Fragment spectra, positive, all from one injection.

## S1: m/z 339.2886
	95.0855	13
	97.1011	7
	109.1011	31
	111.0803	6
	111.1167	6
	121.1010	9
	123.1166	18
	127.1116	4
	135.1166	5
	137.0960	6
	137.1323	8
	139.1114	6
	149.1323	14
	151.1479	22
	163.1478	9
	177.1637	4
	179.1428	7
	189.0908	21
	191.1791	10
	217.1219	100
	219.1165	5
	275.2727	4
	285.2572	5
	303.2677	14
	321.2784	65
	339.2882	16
The ion is C21H39O3+. Eluted at 16.2 min.
Fragment ions: 339.2882 = precursor | 321.2784 = C21H37O2+ loss of H2O | 303.2677 = C21H35O+ loss of 2 H2O | 285.2572 = C21H33+ loss of 3 H2O | 275.2727 = C20H35+ loss of CH2O2 + H2O | 191.1791 = C14H23+ loss of C7H16O3 | 179.1428 = C12H19O+ loss of C9H20O2 | 177.1637 = C13H21+ loss of C8H18O3 | 163.1478 = C12H19+ loss of C9H20O3 | 151.1479 = C11H19+ loss of C10H20O3 | 149.1323 = C11H17+ loss of C10H22O3 | 139.1114 = C9H15O+ | 137.1323 = C10H17+ | 137.0960 = C9H13O+ | 135.1166 = C10H15+ | 127.1116 = C8H15O+ | 123.1166 = C9H15+ | 121.1010 = C9H13+ | 111.1167 = C8H15+ | 111.0803 = C7H11O+ | 109.1011 = C8H13+ | 97.1011 = C7H13+ | 95.0855 = C7H11+

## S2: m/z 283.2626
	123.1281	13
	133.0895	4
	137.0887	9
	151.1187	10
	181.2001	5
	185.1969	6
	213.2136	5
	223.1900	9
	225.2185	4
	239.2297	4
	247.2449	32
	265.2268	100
The ion is C18H35O2+. This scan alone may not settle the call. Much of the strong signal is not assigned to this ion. Eluted at 15.8 min.

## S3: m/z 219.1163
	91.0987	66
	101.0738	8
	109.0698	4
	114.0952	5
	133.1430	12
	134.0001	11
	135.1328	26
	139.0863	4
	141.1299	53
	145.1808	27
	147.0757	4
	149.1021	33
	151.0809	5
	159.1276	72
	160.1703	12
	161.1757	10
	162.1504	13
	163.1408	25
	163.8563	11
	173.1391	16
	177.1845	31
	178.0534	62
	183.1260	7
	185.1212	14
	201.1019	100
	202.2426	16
No confident formula. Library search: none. Eluted at 16.1 min.

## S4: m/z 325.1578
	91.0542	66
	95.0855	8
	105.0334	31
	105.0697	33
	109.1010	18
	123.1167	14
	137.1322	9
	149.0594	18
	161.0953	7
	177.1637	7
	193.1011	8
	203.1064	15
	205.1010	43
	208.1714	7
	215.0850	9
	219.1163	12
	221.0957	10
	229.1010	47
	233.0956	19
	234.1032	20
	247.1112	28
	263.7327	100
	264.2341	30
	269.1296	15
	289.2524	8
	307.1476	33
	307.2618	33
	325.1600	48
Ion formula probably C24H21O+. Eluted at 16.0 min.
Fragment ions: 325.1600 = precursor | 307.1476 = C24H19+ loss of H2O | 247.1112 = C18H15O+ loss of C6H6 | 234.1032 = C17H14O+• | 233.0956 = C17H13O+ loss of C7H8 | 229.1010 = C18H13+ loss of C6H8O | 221.0957 = C16H13O+ loss of C8H8 | 219.1163 = C17H15+ loss of C7H6O | 215.0850 = C17H11+ loss of C7H10O | 205.1010 = C16H13+ loss of C8H8O | 193.1011 = C15H13+ loss of C9H8O | 161.0953 = C11H13O+ loss of C13H8 | 109.1010 = C8H13+ | 105.0697 = C8H9+ | 105.0334 = C7H5O+ | 95.0855 = C7H11+ | 91.0542 = C7H7+

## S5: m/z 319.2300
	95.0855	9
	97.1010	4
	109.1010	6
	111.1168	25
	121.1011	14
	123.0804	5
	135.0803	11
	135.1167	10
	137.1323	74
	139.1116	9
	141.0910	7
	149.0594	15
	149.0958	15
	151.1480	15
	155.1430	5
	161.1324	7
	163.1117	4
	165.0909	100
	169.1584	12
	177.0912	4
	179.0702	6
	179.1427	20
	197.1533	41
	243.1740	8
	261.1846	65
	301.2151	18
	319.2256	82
By mass alone: 155.1430 C10H19O+, 111.1168 C8H15+, 109.1010 C8H13+, 95.0855 C7H11+. No confident formula. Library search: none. Eluted at 15.5 min.

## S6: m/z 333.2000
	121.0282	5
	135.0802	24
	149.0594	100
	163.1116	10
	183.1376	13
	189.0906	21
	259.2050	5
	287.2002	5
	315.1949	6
By mass alone: 163.1116 C11H15O+, 135.0802 C9H11O+. Candidate ion formulas, none certain: C15H29N2O6+ (score 0.20, explains 81%). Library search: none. Eluted at 15.6 min.

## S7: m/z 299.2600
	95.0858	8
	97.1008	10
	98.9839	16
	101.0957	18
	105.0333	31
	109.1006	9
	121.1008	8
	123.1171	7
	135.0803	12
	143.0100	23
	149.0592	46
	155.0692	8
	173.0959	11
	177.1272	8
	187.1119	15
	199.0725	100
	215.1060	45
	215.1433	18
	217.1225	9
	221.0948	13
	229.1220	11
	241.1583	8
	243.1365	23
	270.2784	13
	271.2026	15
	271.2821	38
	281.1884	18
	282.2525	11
By mass alone: 123.1171 C9H15+, 97.1008 C7H13+, 95.0858 C7H11+. No confident formula. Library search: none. Eluted at 15.2 min.

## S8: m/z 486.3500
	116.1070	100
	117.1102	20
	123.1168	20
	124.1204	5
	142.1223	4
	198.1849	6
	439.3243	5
By mass alone: 123.1168 C9H15+, 116.1070 C6H14NO+. No confident formula. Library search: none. Eluted at 15.5 min.

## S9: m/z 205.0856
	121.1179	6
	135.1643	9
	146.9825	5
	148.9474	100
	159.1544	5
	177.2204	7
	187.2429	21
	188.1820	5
Ion formula probably C12H13O3+. This scan alone may not settle the call. Much of the strong signal is not assigned to this ion. Eluted at 15.2 min.

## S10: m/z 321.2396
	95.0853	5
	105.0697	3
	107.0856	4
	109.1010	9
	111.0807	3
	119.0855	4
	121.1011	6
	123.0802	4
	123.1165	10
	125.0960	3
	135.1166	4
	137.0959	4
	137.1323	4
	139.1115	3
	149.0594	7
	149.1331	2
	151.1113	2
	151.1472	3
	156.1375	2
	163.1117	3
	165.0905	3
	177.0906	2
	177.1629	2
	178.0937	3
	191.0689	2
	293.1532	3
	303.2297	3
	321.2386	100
Neutral losses: H2O to 303.2297. By mass alone: 151.1472 C11H19+, 139.1115 C9H15O+, 137.1323 C10H17+, 125.0960 C8H13O+, 123.1165 C9H15+, 121.1011 C9H13+, 119.0855 C9H11+, 111.0807 C7H11O+, 109.1010 C8H13+, 107.0856 C8H11+, 105.0697 C8H9+, 95.0853 C7H11+. No confident formula. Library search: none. Eluted at 15.4 min.

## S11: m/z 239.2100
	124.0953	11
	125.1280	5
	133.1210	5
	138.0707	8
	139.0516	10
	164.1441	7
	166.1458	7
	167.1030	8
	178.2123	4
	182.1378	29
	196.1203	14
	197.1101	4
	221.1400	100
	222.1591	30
The ion is C14H27N2O+. This scan alone may not settle the call. Much of the strong signal is not assigned to this ion. Eluted at 15.1 min.

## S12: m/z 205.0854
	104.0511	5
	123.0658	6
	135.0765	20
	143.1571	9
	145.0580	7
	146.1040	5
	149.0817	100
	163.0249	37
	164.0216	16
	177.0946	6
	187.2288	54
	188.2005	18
Ion formula probably C12H13O3+. This scan alone may not settle the call. Much of the strong signal is not assigned to this ion. Eluted at 16.3 min.

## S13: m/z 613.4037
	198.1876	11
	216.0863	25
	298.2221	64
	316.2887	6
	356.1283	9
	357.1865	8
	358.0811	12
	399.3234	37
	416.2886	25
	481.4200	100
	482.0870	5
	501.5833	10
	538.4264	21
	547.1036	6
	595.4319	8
Ion formula probably C32H57N2O9+. This scan alone may not settle the call. Much of the strong signal is not assigned to this ion. Eluted at 15.9 min.

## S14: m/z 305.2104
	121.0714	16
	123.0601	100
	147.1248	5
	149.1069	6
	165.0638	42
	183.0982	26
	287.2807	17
The ion is C19H29O3+. This scan alone may not settle the call. Much of the strong signal is not assigned to this ion. Eluted at 16.1 min.

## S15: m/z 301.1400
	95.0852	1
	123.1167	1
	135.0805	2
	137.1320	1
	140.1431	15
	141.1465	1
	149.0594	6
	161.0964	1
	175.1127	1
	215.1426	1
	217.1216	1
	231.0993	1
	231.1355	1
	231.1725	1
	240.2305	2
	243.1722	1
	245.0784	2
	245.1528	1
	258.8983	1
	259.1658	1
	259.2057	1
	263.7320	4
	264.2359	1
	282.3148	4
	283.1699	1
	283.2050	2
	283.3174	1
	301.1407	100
Ion formula probably C16H22NaO4+. This spectrum alone may not be enough to confirm it. Eluted at 15.4 min.

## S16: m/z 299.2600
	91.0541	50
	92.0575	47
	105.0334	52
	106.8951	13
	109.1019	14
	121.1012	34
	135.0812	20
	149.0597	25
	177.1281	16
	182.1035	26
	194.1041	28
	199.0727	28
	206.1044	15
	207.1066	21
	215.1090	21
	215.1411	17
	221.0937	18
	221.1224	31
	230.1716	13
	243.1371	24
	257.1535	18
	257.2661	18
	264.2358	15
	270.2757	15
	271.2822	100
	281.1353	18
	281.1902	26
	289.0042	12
By mass alone: 109.1019 C8H13+, 91.0541 C7H7+. No confident formula. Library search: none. Eluted at 16.3 min.

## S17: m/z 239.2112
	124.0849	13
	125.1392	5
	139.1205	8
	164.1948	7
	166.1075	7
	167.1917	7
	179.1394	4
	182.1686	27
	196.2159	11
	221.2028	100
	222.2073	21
The ion is C14H27N2O+. This scan alone may not settle the call. Eluted at 16.2 min.

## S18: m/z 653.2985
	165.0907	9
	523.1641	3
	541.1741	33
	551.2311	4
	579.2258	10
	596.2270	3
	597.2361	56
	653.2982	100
Neutral losses: C4H8 to 597.2361. Candidate ion formulas, none certain: C29H49O16+ (score 0.87, explains 92%). If right, neutral C29H48O16, [M+H]+. Under C29H49O16+: main product ions: 597.2361 C25H41O16+, 579.2258 C25H39O15+, 551.2311 C24H39O14+, 541.1741 C21H33O16+, 523.1641 C21H31O15+, 165.0907 C10H13O2+. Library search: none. Eluted at 16.7 min.

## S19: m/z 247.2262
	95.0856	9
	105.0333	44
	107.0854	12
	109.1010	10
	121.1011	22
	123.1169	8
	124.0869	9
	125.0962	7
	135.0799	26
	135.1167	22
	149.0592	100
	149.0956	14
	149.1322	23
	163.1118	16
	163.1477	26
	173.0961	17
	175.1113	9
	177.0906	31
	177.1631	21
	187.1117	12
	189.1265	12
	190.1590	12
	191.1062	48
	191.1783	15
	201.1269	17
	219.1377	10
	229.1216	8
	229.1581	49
No confident formula. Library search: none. Eluted at 16.5 min.

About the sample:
Organism: Homo sapiens
Acquired on: LTQ Orbitrap Velos
Study design: Primary human airway epithelial cells were infected with icMERS-CoV or mock-infected and collected over a time course (0 to 48 h) for lipidomics. The design allows comparison of infected versus mock cells at matched time points.
Time: 48 h
Treatment: mock infection
Method: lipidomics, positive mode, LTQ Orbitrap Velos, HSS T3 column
Material: primary human airway epithelial cells
Extract: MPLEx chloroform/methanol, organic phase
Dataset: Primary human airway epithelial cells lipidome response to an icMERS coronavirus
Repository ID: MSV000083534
